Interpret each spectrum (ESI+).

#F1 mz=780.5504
146.9818 1.00 (C2H5NaO4P+)
196.8580 0.04
233.8519 0.04
257.1554 0.04
287.7691 0.04
305.7297 0.04
421.1592 0.04
500.1601 0.04
544.3051 0.05
575.5026 0.50
597.4850 0.85
600.4908 0.04
642.9059 0.04
657.7733 0.04
670.9695 0.04
721.4802 0.15 (C39H71NaO8P+)
738.2487 0.05
Call: Ion C42H80NNaO8P+, likely [M+Na]+ of C42H80NO8P; structure open. Likely class: Glycerophospholipids. (p = 0.81). Retention time: 1150 s.

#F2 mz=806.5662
146.9820 0.50 (C2H5NaO4P+)
184.0736 0.10
465.2379 0.03
467.2538 0.01
524.3119 0.01
601.5195 0.27
623.5018 1.00
747.4939 0.56 (C41H73NaO8P+)
806.5681 0.33 (precursor)
Call: Probably PC 36:3, C44H82NO8P, as [M+Na]+. (p = 0.84). Retention time: 1154 s.

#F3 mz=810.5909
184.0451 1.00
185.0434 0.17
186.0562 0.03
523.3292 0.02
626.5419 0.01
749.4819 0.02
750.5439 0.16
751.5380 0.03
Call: Best ion formula, uncertain: C46H83NO8P+. The selected precursor is its M+2 isotope peak. Retention time: 1154 s.

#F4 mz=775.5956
95.0853 0.01
146.9819 1.00
184.0735 0.06 (C5H15NO4P+)
225.2215 0.02
272.2967 0.03
427.2226 0.02
464.3146 0.01
474.2975 0.07 (C24H45NO6P+)
511.3885 0.02
570.5477 0.57 (C35H72NO4+)
571.5463 0.01
592.5294 0.79 (C37H70NO4+)
593.5350 0.02
716.5223 0.22 (C39H75NO8P+)
775.5955 0.08 (precursor)
Call: Best ion formula, uncertain: C42H84N2O8P+. Likely class: Glycerophospholipids. This scan alone may not settle the call. (p = 0.79). Retention time: 1166 s.

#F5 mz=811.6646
125.0002 0.03
184.0736 1.00 (C5H15NO4P+)
185.0773 0.23
186.0779 0.11
Call: Tentatively the lipid SM 42:3;O2 (C47H91N2O6P, [M+H]+). (p = 0.58). Retention time: 1167 s.

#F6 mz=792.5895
184.0763 1.00 (C12H10NO+)
482.4747 0.01
651.5633 0.08
732.5556 0.20
733.5685 0.10
Call: Best ion formula, uncertain: C46H83NO7P+. Likely class: Glycerophospholipids. (p = 0.90). Retention time: 1174 s.

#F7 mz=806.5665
146.9820 0.41 (C2H5NaO4P+)
184.0736 0.04
491.2543 0.03
601.5196 0.24
623.5020 1.00
747.4941 0.56 (C41H73NaO8P+)
806.5684 0.31 (precursor)
Call: Probably PC 36:3, C44H82NO8P, as [M+Na]+. (p = 0.84). Retention time: 1178 s.

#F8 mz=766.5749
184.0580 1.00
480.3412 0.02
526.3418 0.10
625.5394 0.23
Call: Ion formula C44H81NO7P+; adduct and structure open. This scan alone may not settle the call. Retention time: 1182 s.

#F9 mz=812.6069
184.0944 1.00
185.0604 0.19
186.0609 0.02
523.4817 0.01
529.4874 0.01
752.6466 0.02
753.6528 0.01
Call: Best ion formula, uncertain: C46H85NO8P+. The selected precursor is its M+2 isotope peak. Retention time: 1188 s.

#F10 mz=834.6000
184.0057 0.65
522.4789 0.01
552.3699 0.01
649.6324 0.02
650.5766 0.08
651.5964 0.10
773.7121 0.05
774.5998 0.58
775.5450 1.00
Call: Best ion formula, uncertain: C48H85NO8P+. Retention time: 1193 s.

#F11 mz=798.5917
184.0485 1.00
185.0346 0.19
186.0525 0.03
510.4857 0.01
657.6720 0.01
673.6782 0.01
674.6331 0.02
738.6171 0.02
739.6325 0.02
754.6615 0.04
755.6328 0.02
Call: Best ion formula, uncertain: C45H83NO8P+. The selected precursor is its M+2 isotope peak. Retention time: 1193 s.

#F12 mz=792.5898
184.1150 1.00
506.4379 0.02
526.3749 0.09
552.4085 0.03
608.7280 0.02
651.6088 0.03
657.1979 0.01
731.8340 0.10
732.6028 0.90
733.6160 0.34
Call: Best ion formula, uncertain: C46H83NO7P+. Retention time: 1201 s.

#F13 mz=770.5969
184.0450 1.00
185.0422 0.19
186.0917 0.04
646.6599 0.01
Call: Best ion formula, uncertain: C44H83NO7P+. The selected precursor is its M+2 isotope peak. Retention time: 1201 s.

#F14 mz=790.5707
146.9820 0.17 (C2H5NaO4P+)
184.0736 0.02
585.5244 0.17
607.5068 0.44
731.4990 1.00 (C41H73NaO7P+)
790.5729 0.14 (precursor)
Call: Ion C44H82NNaO7P+, likely [M+Na]+ of C44H82NO7P; structure open. Likely class: Glycerophospholipids. (p = 0.77). Retention time: 1203 s.

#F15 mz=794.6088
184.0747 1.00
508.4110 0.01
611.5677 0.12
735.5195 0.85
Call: Best ion formula, uncertain: C46H85NO7P+. This ion alone may not settle the call. Retention time: 1206 s.

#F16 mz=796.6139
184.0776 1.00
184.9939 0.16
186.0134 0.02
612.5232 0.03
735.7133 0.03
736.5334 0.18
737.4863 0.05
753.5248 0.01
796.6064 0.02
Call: Best ion formula, uncertain: C46H85NO7P+. The selected precursor is its M+2 isotope peak. Retention time: 1208 s.

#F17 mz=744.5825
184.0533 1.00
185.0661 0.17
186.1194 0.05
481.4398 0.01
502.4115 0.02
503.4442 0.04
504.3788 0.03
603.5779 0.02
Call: Best ion formula, uncertain: C42H81NO7P+. The selected precursor is its M+2 isotope peak. Retention time: 1210 s.

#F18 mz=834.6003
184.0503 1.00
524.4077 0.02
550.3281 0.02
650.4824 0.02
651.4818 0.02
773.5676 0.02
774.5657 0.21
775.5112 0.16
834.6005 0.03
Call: Best ion formula, uncertain: C48H85NO8P+. (p = 0.53). Retention time: 1214 s.

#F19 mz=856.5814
146.9819 0.38 (C2H5NaO4P+)
469.2692 0.02
513.2383 0.04 (C27H39NaO6P+)
651.5351 0.20
673.5166 1.00
797.5104 0.12 (C45H75NaO8P+)
856.5832 0.01 (precursor)
Call: Tentatively the lipid PC 40:6 (C48H84NO8P, [M+Na]+). (p = 0.61). Retention time: 1220 s.

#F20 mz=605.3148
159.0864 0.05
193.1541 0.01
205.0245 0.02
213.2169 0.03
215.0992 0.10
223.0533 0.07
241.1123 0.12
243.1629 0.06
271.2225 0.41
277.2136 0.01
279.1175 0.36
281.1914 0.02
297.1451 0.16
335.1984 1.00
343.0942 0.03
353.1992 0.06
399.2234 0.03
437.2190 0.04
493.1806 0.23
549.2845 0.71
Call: Ion formula C33H51O6P2+; adduct and structure open. This scan alone may not settle the call. Retention time: 1226 s.

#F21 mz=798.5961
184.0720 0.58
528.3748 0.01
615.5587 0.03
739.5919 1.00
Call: Best ion formula, uncertain: C45H85NO8P+. This scan alone may not settle the call. Retention time: 1236 s.

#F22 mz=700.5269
337.3035 0.23
364.3007 1.00 (C26H38N+)
364.9169 0.03
559.5741 0.01
682.6119 0.15
Call: Best ion formula, uncertain: C39H75NO7P+. Likely class: Glycerophospholipids. (p = 0.88). Retention time: 1237 s.

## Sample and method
MS platform: LTQ Velos ETD
Study design: Plasma lipidomics (LC-MS/MS) of people in a rare undiagnosed disease network, their relatives and a reference population without known metabolic disease. The design supports comparing patient and family samples against reference individuals, with blanks and NIST plasma QCs monitoring data quality.
This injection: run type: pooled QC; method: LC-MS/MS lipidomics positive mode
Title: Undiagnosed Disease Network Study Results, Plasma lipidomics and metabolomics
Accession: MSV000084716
